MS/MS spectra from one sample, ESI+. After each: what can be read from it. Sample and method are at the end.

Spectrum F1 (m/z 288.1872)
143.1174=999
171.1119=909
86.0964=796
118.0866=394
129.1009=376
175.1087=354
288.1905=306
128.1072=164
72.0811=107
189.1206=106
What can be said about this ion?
Low-mass fragments fit 86.0964 C5H12N+, 72.0811 C4H10N+. No confident formula. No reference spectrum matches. RT = 2.2 min

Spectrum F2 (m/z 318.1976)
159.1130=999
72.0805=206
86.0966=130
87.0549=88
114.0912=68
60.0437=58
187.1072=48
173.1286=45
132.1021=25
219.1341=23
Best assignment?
Low-mass fragments fit 87.0549 C3H7N2O+, 86.0966 C5H12N+, 72.0805 C4H10N+, 60.0437 C2H6NO+. No confident formula. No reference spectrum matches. RT = 2.3 min

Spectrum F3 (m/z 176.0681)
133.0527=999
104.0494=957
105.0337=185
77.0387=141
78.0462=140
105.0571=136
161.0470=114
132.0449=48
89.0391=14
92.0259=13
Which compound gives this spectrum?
Low-mass fragments fit 104.0494 C7H6N+, 77.0387 C6H5+. No confident formula. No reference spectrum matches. RT = 2.2 min

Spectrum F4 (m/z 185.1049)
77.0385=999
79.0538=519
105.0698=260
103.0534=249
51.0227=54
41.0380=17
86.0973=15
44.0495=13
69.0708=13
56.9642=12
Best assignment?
Low-mass fragments fit 105.0698 C8H9+, 103.0534 C8H7+, 79.0538 C6H7+, 77.0385 C6H5+, 51.0227 C4H3+. Formula candidates: C5H18N2O3P+ (94% of fragment height). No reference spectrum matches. RT = 2.2 min

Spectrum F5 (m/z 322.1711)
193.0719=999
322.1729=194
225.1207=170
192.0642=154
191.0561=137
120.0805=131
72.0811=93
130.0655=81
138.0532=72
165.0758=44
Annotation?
Low-mass fragments fit 120.0805 C8H10N+, 72.0811 C4H10N+. No confident formula. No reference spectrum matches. RT = 2.2 min

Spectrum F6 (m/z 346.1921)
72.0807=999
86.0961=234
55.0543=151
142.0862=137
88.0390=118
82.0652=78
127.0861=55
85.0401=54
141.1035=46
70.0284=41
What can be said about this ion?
Low-mass fragments fit 88.0390 C3H6NO2+, 86.0961 C5H12N+, 85.0401 C3H5N2O+, 82.0652 C5H8N+, 72.0807 C4H10N+, 55.0543 C4H7+. No confident formula. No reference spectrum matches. RT = 2.3 min

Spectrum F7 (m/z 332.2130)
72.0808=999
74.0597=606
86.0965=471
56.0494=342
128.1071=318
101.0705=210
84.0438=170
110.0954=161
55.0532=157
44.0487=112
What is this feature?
Low-mass fragments fit 101.0705 C4H9N2O+, 86.0965 C5H12N+, 84.0438 C4H6NO+, 74.0597 C3H8NO+, 72.0808 C4H10N+, 56.0494 C3H6N+, 55.0532 C4H7+, 44.0487 C2H6N+. No confident formula. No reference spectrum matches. RT = 2.3 min

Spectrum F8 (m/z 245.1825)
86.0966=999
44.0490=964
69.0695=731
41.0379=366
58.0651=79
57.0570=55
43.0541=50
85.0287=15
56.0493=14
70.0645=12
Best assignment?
Low-mass fragments fit 44.0490 C2H6N+, 43.0541 C3H7+, 41.0379 C3H5+. No confident formula. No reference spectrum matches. RT = 2.3 min

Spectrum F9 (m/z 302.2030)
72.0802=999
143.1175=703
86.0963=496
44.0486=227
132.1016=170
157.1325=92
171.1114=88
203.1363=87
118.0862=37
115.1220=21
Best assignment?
Low-mass fragments fit 86.0963 C5H12N+, 72.0802 C4H10N+, 44.0486 C2H6N+. No confident formula. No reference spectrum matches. RT = 2.3 min

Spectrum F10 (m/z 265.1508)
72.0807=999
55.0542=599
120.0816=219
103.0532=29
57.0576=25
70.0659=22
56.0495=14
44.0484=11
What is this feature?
Low-mass fragments fit 120.0816 C8H10N+, 72.0807 C4H10N+, 55.0542 C4H7+. No confident formula. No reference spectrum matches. RT = 2.4 min

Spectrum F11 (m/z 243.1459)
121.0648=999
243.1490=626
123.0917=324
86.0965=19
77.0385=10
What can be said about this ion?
Ion C15H19N2O+, likely [M+H]+ of C15H18N2O; structure open. Confidence 0.85. RT = 2.3 min.
Peak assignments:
121.0648 = C8H9O+
123.0917 = C7H11N2+
243.1490 = precursor

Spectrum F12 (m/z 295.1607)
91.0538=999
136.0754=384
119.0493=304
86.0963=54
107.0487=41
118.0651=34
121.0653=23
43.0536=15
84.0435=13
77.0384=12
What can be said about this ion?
Low-mass fragments fit 91.0538 C7H7+, 86.0963 C5H12N+. Formula candidates: C10H23N4O6+ (100% of fragment height). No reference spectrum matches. RT = 2.2 min

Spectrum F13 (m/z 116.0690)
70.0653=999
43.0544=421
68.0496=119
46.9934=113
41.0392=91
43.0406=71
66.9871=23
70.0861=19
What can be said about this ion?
Low-mass fragments fit 70.0653 C4H8N+, 68.0496 C4H6N+, 43.0544 C3H7+. No confident formula. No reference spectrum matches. RT = 2.2 min

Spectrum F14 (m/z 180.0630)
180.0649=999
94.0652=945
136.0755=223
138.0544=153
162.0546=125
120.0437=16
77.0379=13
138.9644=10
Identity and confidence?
Low-mass fragments fit 94.0652 C6H8N+. Formula candidates: C7H11NNaO3+ (63% of fragment height). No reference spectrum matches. RT = 2.4 min

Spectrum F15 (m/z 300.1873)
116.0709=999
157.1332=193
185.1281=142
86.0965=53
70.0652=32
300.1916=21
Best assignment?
Low-mass fragments fit 86.0965 C5H12N+. No confident formula. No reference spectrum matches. RT = 2.2 min

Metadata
Species: Penicillium atrosanguineum
Mass spectrometer: 6545 Q-TOF LC/MS
Preparation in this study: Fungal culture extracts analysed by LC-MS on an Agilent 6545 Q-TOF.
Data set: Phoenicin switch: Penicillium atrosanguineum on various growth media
